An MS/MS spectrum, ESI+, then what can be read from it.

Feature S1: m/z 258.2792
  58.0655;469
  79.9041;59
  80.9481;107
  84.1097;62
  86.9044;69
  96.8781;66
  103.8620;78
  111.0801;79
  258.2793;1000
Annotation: Composition C16H36NO+; not identified further. RT 372 s.

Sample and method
Organism or sample type: Mus musculus
MS platform: Q Exactive
Study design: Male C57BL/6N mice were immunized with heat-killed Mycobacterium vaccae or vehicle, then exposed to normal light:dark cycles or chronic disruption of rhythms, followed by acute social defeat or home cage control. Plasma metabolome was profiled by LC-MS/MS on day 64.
Sample: material: blood plasma; treatment: vehicle (borate-buffered saline); social defeat: no (home cage control); strain: C57BL/6N; method: C18 reverse phase, positive mode, Q Exactive; setting: chronic disruption of rhythms; time: day 64; latitude and longitude as deposited: 40.10 N, 107.25 W
Dataset: ONR Primary - plasma
